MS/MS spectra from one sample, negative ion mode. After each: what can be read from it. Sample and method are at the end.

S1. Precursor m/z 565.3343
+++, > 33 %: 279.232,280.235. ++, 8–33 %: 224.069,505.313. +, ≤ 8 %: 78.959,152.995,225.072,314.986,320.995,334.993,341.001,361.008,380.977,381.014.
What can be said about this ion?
The ion is C27H51NO9P-. What was isolated is the M+1 isotope of that ion. The spectrum may be mixed. Observed at 634 s. Energy setting: 35.

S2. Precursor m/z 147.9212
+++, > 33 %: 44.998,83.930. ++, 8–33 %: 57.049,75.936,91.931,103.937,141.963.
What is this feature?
Reads as inorganic or metal-containing ion. (p = 0.80). Observed at 636 s. Energy setting: 35.

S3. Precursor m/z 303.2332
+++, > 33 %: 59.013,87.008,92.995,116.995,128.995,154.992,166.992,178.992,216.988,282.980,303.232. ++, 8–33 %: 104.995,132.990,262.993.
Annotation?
The ion is C20H31O2-. May be an in-source fragment. Some main peaks are unassigned, so the spectrum may be mixed. The spectrum may be mixed. Observed at 656 s. Energy setting: 35.

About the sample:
Organism or sample type: Homo sapiens
Instrument: Thermo Orbitrap Fusion Lumos Tribrid
Preparation in this study: Bone marrow serum, untargeted LC-MS on Orbitrap Fusion Lumos, HILIC and reversed-phase columns, positive and negative ionisation.
Time: day 28 after CAR T infusion
Clinical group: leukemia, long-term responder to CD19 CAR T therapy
Method: reversed-phase negative
Treatment: CD19 CAR T cell therapy
Material: bone marrow serum
Study: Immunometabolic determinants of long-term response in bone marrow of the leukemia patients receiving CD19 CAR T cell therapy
